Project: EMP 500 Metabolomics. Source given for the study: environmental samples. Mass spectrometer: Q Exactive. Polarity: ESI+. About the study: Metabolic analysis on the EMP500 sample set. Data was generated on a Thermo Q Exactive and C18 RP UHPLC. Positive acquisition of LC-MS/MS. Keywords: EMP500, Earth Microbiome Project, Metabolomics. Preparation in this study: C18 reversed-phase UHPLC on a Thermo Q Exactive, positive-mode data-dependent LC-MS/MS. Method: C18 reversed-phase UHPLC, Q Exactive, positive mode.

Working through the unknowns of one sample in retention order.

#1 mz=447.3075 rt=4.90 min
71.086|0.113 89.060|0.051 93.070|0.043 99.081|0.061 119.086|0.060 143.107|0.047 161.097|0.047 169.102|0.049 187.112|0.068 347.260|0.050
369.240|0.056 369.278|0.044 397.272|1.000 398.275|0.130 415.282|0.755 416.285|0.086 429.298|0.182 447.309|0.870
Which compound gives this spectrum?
Best ion formula, uncertain: C25H44NaO5+. (p = 0.75).
Peak formulas, by exact mass: 71.086 C5H11+; 93.070 C7H9+; 99.081 C6H11O+; 119.086 C9H11+; 143.107 C8H15O2+; 161.097 C11H13O+; 169.102 C13H13+; 187.112 C13H15O+; 347.260 C22H35O3+ (loss of C3H9NaO2); 415.282 C24H40NaO4+ (loss of CH4O); 429.298 C25H42NaO4+ (loss of H2O); 447.309 precursor

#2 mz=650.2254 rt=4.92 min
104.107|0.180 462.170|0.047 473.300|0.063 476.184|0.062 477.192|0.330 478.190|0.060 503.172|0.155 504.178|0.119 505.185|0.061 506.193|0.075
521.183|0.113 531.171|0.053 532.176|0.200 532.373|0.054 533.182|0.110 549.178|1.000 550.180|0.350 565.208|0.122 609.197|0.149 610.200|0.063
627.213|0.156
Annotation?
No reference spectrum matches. No formula scored well. Losses from the precursor: C5H7NO3 to 521.183. Fragments with one fitting formula: 104.107 C5H14NO+. Often a marker: 104.107 (choline); isomers are possible.

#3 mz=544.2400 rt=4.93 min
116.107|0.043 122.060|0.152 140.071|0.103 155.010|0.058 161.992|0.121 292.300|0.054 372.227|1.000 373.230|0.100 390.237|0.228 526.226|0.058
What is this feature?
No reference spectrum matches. Tentative formulas, best first: C24H39N3O9P+ (score 0.10, explains 95%). Fragments with one fitting formula: 122.060 C7H8NO+.

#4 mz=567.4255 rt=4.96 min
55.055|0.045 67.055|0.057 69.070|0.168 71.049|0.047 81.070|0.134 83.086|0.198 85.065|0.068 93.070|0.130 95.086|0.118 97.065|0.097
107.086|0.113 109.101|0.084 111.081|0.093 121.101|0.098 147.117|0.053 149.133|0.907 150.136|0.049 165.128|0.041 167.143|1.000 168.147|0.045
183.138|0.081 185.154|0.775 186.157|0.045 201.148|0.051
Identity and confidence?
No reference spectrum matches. Tentative formulas, best first: C33H59O7+ (score 0.82, explains 97%). The first would be C33H58O7 as [M+H]+. Under C33H59O7+: main product ions: 201.148 C11H21O3+, 185.154 C11H21O2+, 183.138 C11H19O2+, 167.143 C11H19O+, 165.128 C11H17O+, 149.133 C11H17+, 147.117 C11H15+, 121.101 C9H13+, 111.081 C7H11O+, 109.101 C8H13+, 107.086 C8H11+, 97.065 C6H9O+, 95.086 C7H11+, 93.070 C7H9+, 85.065 C5H9O+, 83.086 C6H11+, 81.070 C6H9+, 71.049 C4H7O+, 69.070 C5H9+, 67.055 C5H7+, 55.055 C4H7+.

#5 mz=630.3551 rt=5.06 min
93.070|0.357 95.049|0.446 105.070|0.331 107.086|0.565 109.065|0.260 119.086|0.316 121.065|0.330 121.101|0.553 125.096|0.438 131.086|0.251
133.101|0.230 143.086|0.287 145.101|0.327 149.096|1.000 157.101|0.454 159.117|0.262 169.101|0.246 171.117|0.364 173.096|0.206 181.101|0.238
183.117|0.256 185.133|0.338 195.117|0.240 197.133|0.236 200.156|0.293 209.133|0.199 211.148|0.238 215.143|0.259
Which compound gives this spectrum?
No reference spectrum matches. Tentative formulas, best first: C35H53NO7P+ (score 0.21, explains 100%). Fragments with one fitting formula: 171.117 C13H15+, 169.101 C13H13+, 159.117 C12H15+, 157.101 C12H13+, 149.096 C10H13O+, 145.101 C11H13+, 143.086 C11H11+, 133.101 C10H13+, 131.086 C10H11+, 121.101 C9H13+, 121.065 C8H9O+, 119.086 C9H11+, 107.086 C8H11+, 105.070 C8H9+, 93.070 C7H9+.

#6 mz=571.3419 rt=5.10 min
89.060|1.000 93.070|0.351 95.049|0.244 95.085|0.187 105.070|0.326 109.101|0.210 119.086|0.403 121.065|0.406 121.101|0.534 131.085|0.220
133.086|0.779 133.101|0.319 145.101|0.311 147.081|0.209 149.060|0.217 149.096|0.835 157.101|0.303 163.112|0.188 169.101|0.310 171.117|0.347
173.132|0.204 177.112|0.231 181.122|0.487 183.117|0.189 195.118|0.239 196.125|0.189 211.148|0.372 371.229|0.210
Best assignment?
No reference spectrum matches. No formula scored well. Fragments with one fitting formula: 173.132 C13H17+, 171.117 C13H15+, 169.101 C13H13+, 163.112 C11H15O+, 157.101 C12H13+, 149.096 C10H13O+, 145.101 C11H13+, 133.101 C10H13+, 133.086 C6H13O3+, 131.085 C10H11+, 121.101 C9H13+, 121.065 C8H9O+, 119.086 C9H11+, 109.101 C8H13+, 105.070 C8H9+, 95.085 C7H11+, 93.070 C7H9+, 89.060 C4H9O2+. Often a marker: 133.086 (polyethylene glycol unit), 89.060 (polyethylene glycol unit); isomers are possible.

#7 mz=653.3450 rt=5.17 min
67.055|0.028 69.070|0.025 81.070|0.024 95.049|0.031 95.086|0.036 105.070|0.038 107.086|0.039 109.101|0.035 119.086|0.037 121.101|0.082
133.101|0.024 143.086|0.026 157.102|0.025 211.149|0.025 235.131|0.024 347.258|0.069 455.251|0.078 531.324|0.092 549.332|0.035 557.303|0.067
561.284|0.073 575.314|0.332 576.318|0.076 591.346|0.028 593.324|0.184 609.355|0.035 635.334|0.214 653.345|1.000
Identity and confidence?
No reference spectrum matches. Tentative formulas, best first: C36H49N2O9+ (score 0.12, explains 100%). Losses from the precursor: H2O to 635.334, CO2 to 609.355, C2H4O2 to 593.324. Fragments with one fitting formula: 157.102 C12H13+, 143.086 C11H11+, 133.101 C10H13+, 121.101 C9H13+, 119.086 C9H11+, 109.101 C8H13+, 107.086 C8H11+, 105.070 C8H9+, 95.086 C7H11+, 81.070 C6H9+, 69.070 C5H9+, 67.055 C5H7+.

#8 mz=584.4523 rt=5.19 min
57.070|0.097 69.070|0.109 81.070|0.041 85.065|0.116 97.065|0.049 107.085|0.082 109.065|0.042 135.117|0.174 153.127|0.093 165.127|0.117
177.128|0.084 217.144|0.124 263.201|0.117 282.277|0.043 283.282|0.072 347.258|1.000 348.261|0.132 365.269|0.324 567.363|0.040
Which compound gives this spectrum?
Best ion formula, uncertain: C33H62NO7+. Much of the strong signal is not assigned to this ion.

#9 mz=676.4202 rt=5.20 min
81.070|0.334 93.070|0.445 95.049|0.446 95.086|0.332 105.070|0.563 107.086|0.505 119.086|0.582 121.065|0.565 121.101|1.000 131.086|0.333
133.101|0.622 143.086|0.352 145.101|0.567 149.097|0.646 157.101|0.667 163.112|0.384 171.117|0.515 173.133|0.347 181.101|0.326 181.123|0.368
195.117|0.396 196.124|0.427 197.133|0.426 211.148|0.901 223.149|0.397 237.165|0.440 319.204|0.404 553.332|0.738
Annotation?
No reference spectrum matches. No formula scored well. Fragments with one fitting formula: 173.133 C13H17+, 171.117 C13H15+, 163.112 C11H15O+, 157.101 C12H13+, 149.097 C10H13O+, 145.101 C11H13+, 143.086 C11H11+, 133.101 C10H13+, 131.086 C10H11+, 121.101 C9H13+, 119.086 C9H11+, 107.086 C8H11+, 105.070 C8H9+, 95.086 C7H11+, 95.049 C6H7O+, 93.070 C7H9+, 81.070 C6H9+.

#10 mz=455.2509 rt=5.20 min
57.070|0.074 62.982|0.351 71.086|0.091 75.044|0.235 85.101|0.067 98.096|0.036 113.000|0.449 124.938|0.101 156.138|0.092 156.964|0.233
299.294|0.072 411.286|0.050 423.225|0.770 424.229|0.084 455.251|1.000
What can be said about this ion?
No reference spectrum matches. No formula scored well. Losses from the precursor: CH4O to 423.225. Fragments with one fitting formula: 85.101 C6H13+, 75.044 C3H7O2+, 71.086 C5H11+, 57.070 C4H9+.

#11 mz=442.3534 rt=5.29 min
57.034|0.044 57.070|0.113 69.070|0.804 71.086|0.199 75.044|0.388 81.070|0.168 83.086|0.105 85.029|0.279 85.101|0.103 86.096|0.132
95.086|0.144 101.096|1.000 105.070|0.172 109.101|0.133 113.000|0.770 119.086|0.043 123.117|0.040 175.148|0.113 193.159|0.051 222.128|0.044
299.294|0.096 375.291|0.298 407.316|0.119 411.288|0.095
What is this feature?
Best ion formula, uncertain: C25H48NO5+. (p = 0.82).
Peak formulas, by exact mass: 57.034 C3H5O+; 57.070 C4H9+; 69.070 C5H9+; 71.086 C5H11+; 75.044 C3H7O2+; 81.070 C6H9+; 83.086 C6H11+; 85.029 C4H5O2+; 85.101 C6H13+; 86.096 C5H12N+; 95.086 C7H11+; 101.096 C6H13O+; 105.070 C8H9+; 109.101 C8H13+; 119.086 C9H11+; 123.117 C9H15+; 175.148 C13H19+; 193.159 C13H21O+; 299.294 C19H39O2+ (loss of C6H9NO3); 375.291 C24H39O3+ (loss of CH9NO2); 407.316 C25H43O4+ (loss of H2O + NH3)

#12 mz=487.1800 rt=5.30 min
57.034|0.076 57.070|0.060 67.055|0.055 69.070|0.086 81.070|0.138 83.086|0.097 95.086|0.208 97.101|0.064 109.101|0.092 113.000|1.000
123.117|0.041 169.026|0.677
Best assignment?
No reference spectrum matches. No formula scored well. Fragments with one fitting formula: 109.101 C8H13+, 97.101 C7H13+, 95.086 C7H11+, 83.086 C6H11+, 81.070 C6H9+, 69.070 C5H9+, 67.055 C5H7+, 57.070 C4H9+, 57.034 C3H5O+.

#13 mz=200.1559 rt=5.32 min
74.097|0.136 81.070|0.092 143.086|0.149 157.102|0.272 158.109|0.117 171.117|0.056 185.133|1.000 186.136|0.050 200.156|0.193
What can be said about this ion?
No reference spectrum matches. No formula scored well. Losses from the precursor: C3H6 to 158.109. Fragments with one fitting formula: 171.117 C13H15+, 157.102 C12H13+, 143.086 C11H11+.

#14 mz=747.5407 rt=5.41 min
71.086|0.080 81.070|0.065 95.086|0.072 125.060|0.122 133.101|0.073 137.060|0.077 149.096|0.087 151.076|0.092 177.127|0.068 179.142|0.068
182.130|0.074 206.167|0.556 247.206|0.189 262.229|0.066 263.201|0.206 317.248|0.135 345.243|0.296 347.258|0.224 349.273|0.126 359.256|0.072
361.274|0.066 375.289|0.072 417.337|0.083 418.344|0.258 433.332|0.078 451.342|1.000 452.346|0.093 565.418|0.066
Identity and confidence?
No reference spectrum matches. Tentative formulas, best first: C44H75O9+ (score 0.73, explains 96%). The first would be C44H74O9 as [M+H]+. Under C44H75O9+: fragments: 451.342 C27H47O5+, 433.332 C27H45O4+, 417.337 C27H45O3+, 375.289 C24H39O3+, 361.274 C23H37O3+, 349.273 C22H37O3+, 347.258 C22H35O3+, 345.243 C22H33O3+, 317.248 C21H33O2+, 263.201 C17H27O2+, 247.206 C17H27O+, 179.142 C12H19O+, 177.127 C12H17O+, 151.076 C9H11O2+, 149.096 C10H13O+, 137.060 C8H9O2+, 133.101 C10H13+, 125.060 C7H9O2+, 95.086 C7H11+, 81.070 C6H9+, 71.086 C5H11+.

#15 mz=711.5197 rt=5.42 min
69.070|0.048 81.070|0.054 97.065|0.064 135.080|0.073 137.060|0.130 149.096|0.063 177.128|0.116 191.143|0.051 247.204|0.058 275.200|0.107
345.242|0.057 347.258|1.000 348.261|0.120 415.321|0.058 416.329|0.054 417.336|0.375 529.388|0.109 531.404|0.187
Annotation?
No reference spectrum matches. No formula scored well. Fragments with one fitting formula: 149.096 C10H13O+, 97.065 C6H9O+, 81.070 C6H9+.

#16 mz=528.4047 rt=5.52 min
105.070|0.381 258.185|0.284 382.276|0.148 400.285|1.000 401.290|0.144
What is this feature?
Best ion formula, uncertain: C33H54NO4+. (p = 0.51).
Peak formulas, by exact mass: 105.070 C8H9+; 258.185 C17H24NO+; 382.276 C25H36NO2+ (loss of C8H18O2); 400.285 C25H38NO3+ (loss of C8H16O)

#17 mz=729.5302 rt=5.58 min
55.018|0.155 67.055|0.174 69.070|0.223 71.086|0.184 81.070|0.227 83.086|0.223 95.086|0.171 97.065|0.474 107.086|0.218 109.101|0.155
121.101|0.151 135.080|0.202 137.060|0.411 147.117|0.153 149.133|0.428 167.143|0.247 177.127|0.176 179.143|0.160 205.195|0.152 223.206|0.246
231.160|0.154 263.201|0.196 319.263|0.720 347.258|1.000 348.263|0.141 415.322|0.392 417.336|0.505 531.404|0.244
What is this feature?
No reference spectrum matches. Tentative formulas, best first: C44H73O8+ (score 0.77, explains 100%). The first would be C44H72O8 as [M+H]+. Under C44H73O8+: assigned ions: 531.404 C33H55O5+, 417.336 C27H45O3+, 415.322 C27H43O3+, 347.258 C22H35O3+, 319.263 C21H35O2+, 263.201 C17H27O2+, 231.160 C12H23O4+, 223.206 C15H27O+, 205.195 C15H25+, 179.143 C12H19O+, 177.127 C12H17O+, 167.143 C11H19O+, 149.133 C11H17+, 147.117 C11H15+, 137.060 C8H9O2+, 135.080 C9H11O+, 121.101 C9H13+, 109.101 C8H13+, 107.086 C8H11+, 97.065 C6H9O+, 95.086 C7H11+, 83.086 C6H11+, 81.070 C6H9+, 71.086 C5H11+, 69.070 C5H9+, 67.055 C5H7+, 55.018 C3H3O+.

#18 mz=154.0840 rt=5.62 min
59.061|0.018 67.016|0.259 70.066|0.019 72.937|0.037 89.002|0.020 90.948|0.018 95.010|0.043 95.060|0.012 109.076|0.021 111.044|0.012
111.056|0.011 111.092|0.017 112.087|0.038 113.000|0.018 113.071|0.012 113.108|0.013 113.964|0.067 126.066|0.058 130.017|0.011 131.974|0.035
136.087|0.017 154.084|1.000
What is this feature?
Best ion formula, uncertain: C6H13NNaO2+. (p = 0.68).
Peak formulas, by exact mass: 67.016 C2H4NaO+ (loss of C4H9NO); 70.066 C4H8N+ (loss of C2H5NaO2); 95.010 C3H4NaO2+ (loss of C3H9N); 154.084 precursor
Structure candidates for C6H13NO2 [M+Na]+, most likely first: Isoleucine, CCC(C)C(N)C(=O)O (0.26); Leucine, CC(C)CC(N)C(=O)O (0.11); (2-amino-2-methylpropyl) acetate, CC(=O)OCC(C)(C)N (0.07); none of these (0.56)

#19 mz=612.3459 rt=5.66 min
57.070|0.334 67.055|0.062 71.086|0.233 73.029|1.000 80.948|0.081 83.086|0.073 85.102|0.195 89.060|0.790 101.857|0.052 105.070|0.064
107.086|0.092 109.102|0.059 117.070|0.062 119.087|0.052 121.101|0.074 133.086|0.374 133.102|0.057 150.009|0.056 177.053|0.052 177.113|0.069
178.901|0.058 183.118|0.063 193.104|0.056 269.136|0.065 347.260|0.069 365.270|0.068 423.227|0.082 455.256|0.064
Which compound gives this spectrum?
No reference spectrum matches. No formula scored well. Fragments with one fitting formula: 133.102 C10H13+, 121.101 C9H13+, 119.087 C9H11+, 117.070 C9H9+, 109.102 C8H13+, 107.086 C8H11+, 105.070 C8H9+, 89.060 C4H9O2+, 85.102 C6H13+, 83.086 C6H11+, 73.029 C3H5O2+, 71.086 C5H11+, 67.055 C5H7+, 57.070 C4H9+. Often a marker: 89.060 (polyethylene glycol unit); isomers are possible.
